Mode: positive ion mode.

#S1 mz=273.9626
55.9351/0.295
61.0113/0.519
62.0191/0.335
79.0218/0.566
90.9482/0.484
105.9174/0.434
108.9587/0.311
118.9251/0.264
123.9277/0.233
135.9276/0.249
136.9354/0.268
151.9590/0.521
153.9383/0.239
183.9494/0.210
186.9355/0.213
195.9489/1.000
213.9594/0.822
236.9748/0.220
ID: Likely inorganic or metal-containing ion. Retention time: 0.9 min.

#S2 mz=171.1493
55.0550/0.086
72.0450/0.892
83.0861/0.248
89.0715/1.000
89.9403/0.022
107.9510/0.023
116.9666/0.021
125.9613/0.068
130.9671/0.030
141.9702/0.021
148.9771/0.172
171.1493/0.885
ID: Likely formula C9H18N2O ([M+H]+, ion C9H19N2O+). Retention time: 1.1 min.
Structure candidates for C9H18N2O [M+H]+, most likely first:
  3-Cyclohexyl-1,1-dimethylurea, CN(C)C(=O)NC1CCCCC1 (0.14)
  none of these (0.86)
Peak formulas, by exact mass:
  171.1493 C9H19N2O+ (precursor)
  89.0715 C3H9N2O+ (C6H10 lost)
  83.0861 C6H11+ (C3H8N2O lost)
  72.0450 C3H6NO+ (C6H13N lost)
  55.0550 C4H7+

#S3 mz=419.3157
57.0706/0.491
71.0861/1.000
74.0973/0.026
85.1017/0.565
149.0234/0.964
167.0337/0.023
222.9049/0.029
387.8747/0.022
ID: Likely formula C26H42O4 ([M+H]+, ion C26H43O4+). Likely class: Benzene and substituted derivatives. Retention time: 1.0 min.
Structure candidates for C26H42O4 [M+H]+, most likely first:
  Diisononyl phthalate, CC(C)CCCCCCOC(=O)c1ccccc1C(=O)OCCCCCCC(C)C (0.30)
  Bis(3,5,5-trimethylhexyl) phthalate, CC(CCOC(=O)c1ccccc1C(=O)OCCC(C)CC(C)(C)C)CC(C)(C)C (0.05)
  bis(2,4-dimethylheptyl) benzene-1,2-dicarboxylate, CCCC(C)CC(C)COC(=O)c1ccccc1C(=O)OCC(C)CC(C)CCC (0.03)
  none of these (0.62)
Peak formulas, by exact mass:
  149.0234 C8H5O3+
  85.1017 C6H13+
  71.0861 C5H11+
  57.0706 C4H9+

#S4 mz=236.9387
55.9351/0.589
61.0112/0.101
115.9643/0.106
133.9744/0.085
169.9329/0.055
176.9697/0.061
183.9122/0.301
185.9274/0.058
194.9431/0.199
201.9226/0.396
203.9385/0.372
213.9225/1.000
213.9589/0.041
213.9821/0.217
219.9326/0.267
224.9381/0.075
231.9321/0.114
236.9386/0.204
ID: Likely inorganic or metal-containing ion. Retention time: 1.1 min.

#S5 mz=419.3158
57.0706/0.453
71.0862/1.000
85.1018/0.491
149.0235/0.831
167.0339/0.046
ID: Likely formula C26H42O4 ([M+H]+, ion C26H43O4+). Likely class: Benzene and substituted derivatives. Retention time: 0.8 min.
Structure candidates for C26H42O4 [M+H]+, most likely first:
  Diisononyl phthalate, CC(C)CCCCCCOC(=O)c1ccccc1C(=O)OCCCCCCC(C)C (0.30)
  Bis(3,5,5-trimethylhexyl) phthalate, CC(CCOC(=O)c1ccccc1C(=O)OCCC(C)CC(C)(C)C)CC(C)(C)C (0.05)
  bis(2,4-dimethylheptyl) benzene-1,2-dicarboxylate, CCCC(C)CC(C)COC(=O)c1ccccc1C(=O)OCC(C)CC(C)CCC (0.03)
  none of these (0.62)
Peak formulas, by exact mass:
  167.0339 C8H7O4+
  149.0235 C8H5O3+
  85.1018 C6H13+
  71.0862 C5H11+
  57.0706 C4H9+

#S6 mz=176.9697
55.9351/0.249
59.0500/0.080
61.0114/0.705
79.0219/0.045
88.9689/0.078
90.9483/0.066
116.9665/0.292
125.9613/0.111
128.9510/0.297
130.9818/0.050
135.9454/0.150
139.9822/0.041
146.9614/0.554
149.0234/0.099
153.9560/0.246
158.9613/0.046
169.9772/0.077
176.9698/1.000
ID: Likely inorganic or metal-containing ion. Retention time: 1.1 min.

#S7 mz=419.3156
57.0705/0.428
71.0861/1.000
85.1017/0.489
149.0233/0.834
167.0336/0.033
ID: Likely formula C26H42O4 ([M+H]+, ion C26H43O4+). Likely class: Benzene and substituted derivatives. Retention time: 0.9 min.
Structure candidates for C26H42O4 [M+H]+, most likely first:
  Diisononyl phthalate, CC(C)CCCCCCOC(=O)c1ccccc1C(=O)OCCCCCCC(C)C (0.30)
  Bis(3,5,5-trimethylhexyl) phthalate, CC(CCOC(=O)c1ccccc1C(=O)OCCC(C)CC(C)(C)C)CC(C)(C)C (0.05)
  bis(2,4-dimethylheptyl) benzene-1,2-dicarboxylate, CCCC(C)CC(C)COC(=O)c1ccccc1C(=O)OCC(C)CC(C)CCC (0.03)
  none of these (0.62)
Peak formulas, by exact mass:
  149.0233 C8H5O3+
  85.1017 C6H13+
  71.0861 C5H11+
  57.0705 C4H9+

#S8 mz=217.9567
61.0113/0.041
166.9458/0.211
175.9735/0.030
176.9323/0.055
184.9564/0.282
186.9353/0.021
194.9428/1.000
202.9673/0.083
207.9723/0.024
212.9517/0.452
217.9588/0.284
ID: Likely inorganic or metal-containing ion. Retention time: 0.9 min.

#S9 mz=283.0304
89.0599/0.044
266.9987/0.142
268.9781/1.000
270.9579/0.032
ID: Likely inorganic or metal-containing ion. Retention time: 1.1 min.

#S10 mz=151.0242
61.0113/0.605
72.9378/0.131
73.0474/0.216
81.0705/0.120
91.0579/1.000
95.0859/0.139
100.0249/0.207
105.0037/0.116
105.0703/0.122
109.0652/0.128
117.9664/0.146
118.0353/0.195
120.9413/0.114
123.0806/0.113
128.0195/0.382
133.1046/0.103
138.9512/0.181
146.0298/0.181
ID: No annotation. Retention time: 1.1 min.

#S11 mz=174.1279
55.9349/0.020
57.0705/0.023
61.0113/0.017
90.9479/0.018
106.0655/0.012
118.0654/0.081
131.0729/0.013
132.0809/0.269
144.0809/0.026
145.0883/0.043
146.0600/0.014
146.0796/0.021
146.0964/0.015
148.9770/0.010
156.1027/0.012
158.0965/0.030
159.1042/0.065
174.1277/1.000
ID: [M+H]+ of C12H15N, probably 2,2,4-Trimethyl-1,2-dihydroquinoline, CC1=CC(C)(C)Nc2ccccc21. Likely class: Quinolines and derivatives. Retention time: 1.1 min.
Structure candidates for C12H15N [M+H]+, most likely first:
  2,2,4-Trimethyl-1,2-dihydroquinoline, CC1=CC(C)(C)Nc2ccccc21 (0.87)
  none of these (0.13)
Peak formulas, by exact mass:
  174.1277 C12H16N+ (precursor)
  159.1042 C11H13N+•
  158.0965 C11H12N+ (CH4 lost)
  146.0964 C10H12N+ (C2H4 lost)
  145.0883 C10H11N+•
  144.0809 C10H10N+ (C2H6 lost)
  132.0809 C9H10N+ (C3H6 lost)
  118.0654 C8H8N+ (C4H8 lost)
  106.0655 C7H8N+ (C5H8 lost)
  57.0705 C4H9+

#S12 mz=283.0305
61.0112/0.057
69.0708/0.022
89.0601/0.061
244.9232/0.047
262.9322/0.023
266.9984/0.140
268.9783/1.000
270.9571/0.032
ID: Likely inorganic or metal-containing ion. Retention time: 0.9 min.

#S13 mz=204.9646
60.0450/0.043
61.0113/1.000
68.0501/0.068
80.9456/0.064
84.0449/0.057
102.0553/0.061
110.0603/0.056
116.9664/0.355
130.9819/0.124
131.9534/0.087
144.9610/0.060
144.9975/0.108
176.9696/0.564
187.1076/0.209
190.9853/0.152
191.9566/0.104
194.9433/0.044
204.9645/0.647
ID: Likely inorganic or metal-containing ion. Retention time: 0.9 min.

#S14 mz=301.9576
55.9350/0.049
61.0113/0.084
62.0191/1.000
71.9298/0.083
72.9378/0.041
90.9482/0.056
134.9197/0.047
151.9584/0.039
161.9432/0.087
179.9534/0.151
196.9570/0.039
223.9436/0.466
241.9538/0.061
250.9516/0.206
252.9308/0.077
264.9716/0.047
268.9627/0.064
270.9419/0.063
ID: Likely inorganic or metal-containing ion. Retention time: 0.9 min.

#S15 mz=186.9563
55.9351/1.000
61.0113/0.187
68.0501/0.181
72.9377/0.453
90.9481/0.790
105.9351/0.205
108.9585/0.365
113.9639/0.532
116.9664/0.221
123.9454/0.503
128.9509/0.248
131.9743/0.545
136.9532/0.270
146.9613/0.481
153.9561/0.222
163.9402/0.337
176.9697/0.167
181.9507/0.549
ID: Likely inorganic or metal-containing ion. Retention time: 1.0 min.

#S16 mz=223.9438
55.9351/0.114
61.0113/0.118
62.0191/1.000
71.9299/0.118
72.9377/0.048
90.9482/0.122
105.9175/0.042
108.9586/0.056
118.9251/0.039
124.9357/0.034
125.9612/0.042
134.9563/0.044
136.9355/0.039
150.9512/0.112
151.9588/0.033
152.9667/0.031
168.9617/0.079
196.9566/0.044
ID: Likely inorganic or metal-containing ion. Retention time: 0.8 min.

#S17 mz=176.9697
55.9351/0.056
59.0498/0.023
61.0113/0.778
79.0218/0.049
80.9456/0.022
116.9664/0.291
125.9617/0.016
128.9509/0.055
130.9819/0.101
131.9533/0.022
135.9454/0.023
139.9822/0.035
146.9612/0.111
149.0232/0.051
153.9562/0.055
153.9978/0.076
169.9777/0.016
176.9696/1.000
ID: Likely inorganic or metal-containing ion. Retention time: 0.9 min.

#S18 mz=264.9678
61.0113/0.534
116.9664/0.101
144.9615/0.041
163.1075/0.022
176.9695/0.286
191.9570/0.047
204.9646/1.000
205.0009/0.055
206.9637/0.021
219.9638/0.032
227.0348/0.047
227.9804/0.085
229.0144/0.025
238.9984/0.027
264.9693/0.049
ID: Likely inorganic or metal-containing ion. Retention time: 1.0 min.

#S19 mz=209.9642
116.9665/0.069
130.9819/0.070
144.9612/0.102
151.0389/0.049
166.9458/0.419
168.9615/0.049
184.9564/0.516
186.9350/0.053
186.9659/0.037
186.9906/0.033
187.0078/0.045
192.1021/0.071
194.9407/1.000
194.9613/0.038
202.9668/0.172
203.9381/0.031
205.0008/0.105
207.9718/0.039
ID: Likely inorganic or metal-containing ion. Retention time: 1.0 min.

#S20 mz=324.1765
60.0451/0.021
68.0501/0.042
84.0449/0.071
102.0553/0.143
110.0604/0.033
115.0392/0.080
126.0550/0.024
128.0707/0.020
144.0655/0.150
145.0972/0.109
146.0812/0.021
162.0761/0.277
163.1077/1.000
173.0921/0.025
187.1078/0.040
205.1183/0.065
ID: Likely formula C12H25N3O7 ([M+H]+, ion C12H26N3O7+). Likely class: Organooxygen compounds. Retention time: 0.9 min.
Structure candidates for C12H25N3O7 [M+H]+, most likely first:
  4-O-(6-Amino-6-deoxy-glucopyranosyl)-2-deoxy-streptamine, NCC1OC(OC2C(N)CC(N)C(O)C2O)C(O)C(O)C1O (0.27)
  Paromamine, NC1CC(N)C(OC2OC(CO)C(O)C(O)C2N)C(O)C1O (0.21)
  Tobramycin, fragment AB or degraded, NC1CC(N)C(OC2OC(CO)C(O)C(N)C2O)C(O)C1O (0.10)
  none of these (0.42)
Peak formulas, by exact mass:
  205.1183 C8H17N2O4+
  163.1077 C6H15N2O3+
  162.0761 C6H12NO4+
  145.0972 C6H13N2O2+
  144.0655 C6H10NO3+
  115.0392 C5H7O3+
  102.0553 C4H8NO2+
  84.0449 C4H6NO+
  68.0501 C4H6N+

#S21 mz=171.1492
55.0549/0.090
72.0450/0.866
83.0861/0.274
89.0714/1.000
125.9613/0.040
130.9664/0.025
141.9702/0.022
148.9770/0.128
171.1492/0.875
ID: Likely formula C9H18N2O ([M+H]+, ion C9H19N2O+). Retention time: 1.0 min.
Structure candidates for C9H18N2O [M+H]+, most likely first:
  3-Cyclohexyl-1,1-dimethylurea, CN(C)C(=O)NC1CCCCC1 (0.14)
  none of these (0.86)
Peak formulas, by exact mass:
  171.1492 C9H19N2O+ (precursor)
  89.0714 C3H9N2O+ (C6H10 lost)
  83.0861 C6H11+ (C3H8N2O lost)
  72.0450 C3H6NO+ (C6H13N lost)
  55.0549 C4H7+

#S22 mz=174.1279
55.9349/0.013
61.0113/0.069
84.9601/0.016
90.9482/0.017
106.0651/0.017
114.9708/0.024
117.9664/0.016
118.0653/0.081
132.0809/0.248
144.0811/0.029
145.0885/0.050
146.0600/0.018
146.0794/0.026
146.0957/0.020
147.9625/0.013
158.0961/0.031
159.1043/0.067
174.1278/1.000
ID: [M+H]+ of C12H15N, probably 2,2,4-Trimethyl-1,2-dihydroquinoline, CC1=CC(C)(C)Nc2ccccc21. Retention time: 0.9 min.
Structure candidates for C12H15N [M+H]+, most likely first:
  2,2,4-Trimethyl-1,2-dihydroquinoline, CC1=CC(C)(C)Nc2ccccc21 (0.85)
  none of these (0.15)
Peak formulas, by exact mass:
  174.1278 C12H16N+ (precursor)
  159.1043 C11H13N+•
  158.0961 C11H12N+ (CH4 lost)
  146.0957 C10H12N+ (C2H4 lost)
  145.0885 C10H11N+•
  144.0811 C10H10N+ (C2H6 lost)
  132.0809 C9H10N+ (C3H6 lost)
  118.0653 C8H8N+ (C4H8 lost)
  106.0651 C7H8N+ (C5H8 lost)

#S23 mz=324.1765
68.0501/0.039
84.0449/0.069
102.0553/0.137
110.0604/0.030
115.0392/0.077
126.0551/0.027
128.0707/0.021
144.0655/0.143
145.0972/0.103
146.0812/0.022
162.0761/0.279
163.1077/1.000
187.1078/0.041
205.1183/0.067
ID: Likely formula C12H25N3O7 ([M+H]+, ion C12H26N3O7+). Retention time: 1.0 min.
Structure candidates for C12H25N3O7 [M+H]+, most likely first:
  4-O-(6-Amino-6-deoxy-glucopyranosyl)-2-deoxy-streptamine, NCC1OC(OC2C(N)CC(N)C(O)C2O)C(O)C(O)C1O (0.27)
  Paromamine, NC1CC(N)C(OC2OC(CO)C(O)C(O)C2N)C(O)C1O (0.21)
  Tobramycin, fragment AB or degraded, NC1CC(N)C(OC2OC(CO)C(O)C(N)C2O)C(O)C1O (0.10)
  none of these (0.42)
Peak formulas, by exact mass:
  205.1183 C8H17N2O4+
  187.1078 C8H15N2O3+
  163.1077 C6H15N2O3+
  162.0761 C6H12NO4+
  145.0972 C6H13N2O2+
  144.0655 C6H10NO3+
  115.0392 C5H7O3+
  102.0553 C4H8NO2+
  84.0449 C4H6NO+

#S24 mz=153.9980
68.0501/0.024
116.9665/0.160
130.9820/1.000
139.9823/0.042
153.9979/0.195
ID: Likely inorganic or metal-containing ion. Retention time: 0.8 min.

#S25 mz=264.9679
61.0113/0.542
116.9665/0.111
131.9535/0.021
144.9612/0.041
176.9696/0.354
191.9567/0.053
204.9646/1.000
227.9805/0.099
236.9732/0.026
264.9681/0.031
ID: Likely inorganic or metal-containing ion. Retention time: 0.9 min.

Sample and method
Mass spectrometer: Q Exactive HF
Preparation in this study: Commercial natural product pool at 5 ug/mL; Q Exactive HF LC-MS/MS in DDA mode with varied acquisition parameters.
Sample metadata: dose: 5 ug/mL; method: DDA, AGC target 5E5; material: commercial natural products pool
Project: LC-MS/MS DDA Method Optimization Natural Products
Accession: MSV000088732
